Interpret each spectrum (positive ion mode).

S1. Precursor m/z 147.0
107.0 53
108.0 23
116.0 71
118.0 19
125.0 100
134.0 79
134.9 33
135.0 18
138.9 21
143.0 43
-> Reads as inorganic or metal-containing ion. tR 781 s.

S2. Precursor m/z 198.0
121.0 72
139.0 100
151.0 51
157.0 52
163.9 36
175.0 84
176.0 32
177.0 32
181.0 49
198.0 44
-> Reads as inorganic or metal-containing ion. tR 814 s.

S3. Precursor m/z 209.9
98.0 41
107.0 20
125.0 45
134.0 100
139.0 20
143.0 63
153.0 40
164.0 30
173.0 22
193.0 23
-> Reads as inorganic or metal-containing ion. tR 816 s.

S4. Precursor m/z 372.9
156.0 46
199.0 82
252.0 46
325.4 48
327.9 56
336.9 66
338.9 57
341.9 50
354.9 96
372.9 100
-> Reads as inorganic or metal-containing ion. tR 819 s.

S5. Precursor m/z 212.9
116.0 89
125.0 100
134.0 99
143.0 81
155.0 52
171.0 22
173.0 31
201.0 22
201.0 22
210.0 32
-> Reads as inorganic or metal-containing ion. tR 822 s.

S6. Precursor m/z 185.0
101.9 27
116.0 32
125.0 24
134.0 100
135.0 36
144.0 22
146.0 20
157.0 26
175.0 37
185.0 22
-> Reads as inorganic or metal-containing ion. tR 834 s.

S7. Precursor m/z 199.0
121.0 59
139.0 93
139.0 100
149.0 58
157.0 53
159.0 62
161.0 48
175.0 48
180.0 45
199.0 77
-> Reads as inorganic or metal-containing ion. tR 834 s.

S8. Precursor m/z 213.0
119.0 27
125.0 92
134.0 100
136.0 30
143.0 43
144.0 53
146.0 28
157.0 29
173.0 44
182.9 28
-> Reads as inorganic or metal-containing ion. tR 862 s.

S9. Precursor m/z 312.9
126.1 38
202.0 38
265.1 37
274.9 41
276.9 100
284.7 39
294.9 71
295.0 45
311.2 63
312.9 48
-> Reads as inorganic or metal-containing ion. tR 867 s.

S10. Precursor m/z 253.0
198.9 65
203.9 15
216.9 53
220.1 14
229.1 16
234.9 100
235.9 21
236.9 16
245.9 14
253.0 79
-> Reads as inorganic or metal-containing ion. tR 867 s.

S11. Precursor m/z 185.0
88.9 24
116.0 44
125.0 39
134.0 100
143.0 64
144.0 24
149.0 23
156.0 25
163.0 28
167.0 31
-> Reads as inorganic or metal-containing ion. tR 872 s.

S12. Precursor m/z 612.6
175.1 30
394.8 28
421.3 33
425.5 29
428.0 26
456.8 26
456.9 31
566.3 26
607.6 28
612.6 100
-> Reads as inorganic or metal-containing ion. tR 885 s.

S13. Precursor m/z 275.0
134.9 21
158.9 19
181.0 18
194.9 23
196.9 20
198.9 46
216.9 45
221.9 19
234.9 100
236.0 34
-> Reads as inorganic or metal-containing ion. tR 887 s.

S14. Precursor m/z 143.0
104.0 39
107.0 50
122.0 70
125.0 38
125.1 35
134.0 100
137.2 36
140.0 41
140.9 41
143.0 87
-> Reads as inorganic or metal-containing ion. tR 900 s.

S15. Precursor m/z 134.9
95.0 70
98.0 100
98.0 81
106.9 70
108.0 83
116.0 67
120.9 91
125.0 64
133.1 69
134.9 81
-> Reads as inorganic or metal-containing ion. tR 900 s.

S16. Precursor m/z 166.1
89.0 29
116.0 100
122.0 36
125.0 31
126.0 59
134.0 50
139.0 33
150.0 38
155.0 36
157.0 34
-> Tentative composition C9H12NO2+. tR 943 s.

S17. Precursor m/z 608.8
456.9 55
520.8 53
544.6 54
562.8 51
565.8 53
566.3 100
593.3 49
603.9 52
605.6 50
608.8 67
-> Reads as inorganic or metal-containing ion. tR 952 s.

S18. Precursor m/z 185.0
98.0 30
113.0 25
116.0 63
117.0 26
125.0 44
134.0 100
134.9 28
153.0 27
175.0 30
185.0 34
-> Reads as inorganic or metal-containing ion. tR 957 s.

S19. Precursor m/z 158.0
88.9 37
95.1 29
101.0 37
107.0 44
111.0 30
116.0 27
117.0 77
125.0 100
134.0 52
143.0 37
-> Reads as inorganic or metal-containing ion. tR 1147 s.

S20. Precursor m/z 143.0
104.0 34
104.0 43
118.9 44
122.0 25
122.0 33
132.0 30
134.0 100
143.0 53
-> Reads as inorganic or metal-containing ion. tR 1258 s.

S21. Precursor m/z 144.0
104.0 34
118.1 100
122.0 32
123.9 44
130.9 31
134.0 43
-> Reads as inorganic or metal-containing ion. tR 1275 s.

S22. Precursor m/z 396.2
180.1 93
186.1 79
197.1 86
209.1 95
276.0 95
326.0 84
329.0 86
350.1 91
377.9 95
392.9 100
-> Tentative composition C22H23FN3O3+. tR 1318 s.

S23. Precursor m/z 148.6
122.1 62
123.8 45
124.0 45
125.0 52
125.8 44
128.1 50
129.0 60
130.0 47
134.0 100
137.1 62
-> Reads as inorganic or metal-containing ion. tR 1394 s.

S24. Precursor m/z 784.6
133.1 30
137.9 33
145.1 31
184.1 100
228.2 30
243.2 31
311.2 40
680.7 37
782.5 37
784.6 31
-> Tentative composition C44H83NO8P+. tR 1583 s.

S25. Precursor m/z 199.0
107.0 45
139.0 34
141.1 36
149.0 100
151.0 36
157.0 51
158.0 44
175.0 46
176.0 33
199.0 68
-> Reads as inorganic or metal-containing ion. tR 1605 s.

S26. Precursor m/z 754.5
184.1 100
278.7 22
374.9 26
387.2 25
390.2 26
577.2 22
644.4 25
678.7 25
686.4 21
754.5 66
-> A weak lead: PS 34:5, C40H68NO10P, [M+H]+. tR 1609 s.

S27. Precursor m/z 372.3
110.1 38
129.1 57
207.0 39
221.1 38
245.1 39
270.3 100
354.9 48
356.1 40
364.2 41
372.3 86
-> Tentative composition C22H46NO3+. tR 1697 s.

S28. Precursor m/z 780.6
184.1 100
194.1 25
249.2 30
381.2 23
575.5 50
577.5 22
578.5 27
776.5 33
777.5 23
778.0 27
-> A weak lead: PC 36:5, C44H78NO8P, [M+H]+. tR 1725 s.

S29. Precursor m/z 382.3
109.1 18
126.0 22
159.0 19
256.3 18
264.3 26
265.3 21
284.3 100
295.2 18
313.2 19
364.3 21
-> A weak lead: SPBP 18:0;O2, C18H40NO5P, [M+H]+. tR 1806 s.

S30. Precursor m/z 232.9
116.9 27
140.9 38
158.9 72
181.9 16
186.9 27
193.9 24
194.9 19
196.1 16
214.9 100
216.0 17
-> Reads as inorganic or metal-containing ion. tR 2857 s.

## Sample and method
Source: Mus musculus
Acquired on: maXis
Sample metadata: material: serum
Data set: Autism MIA mouse model 20140808
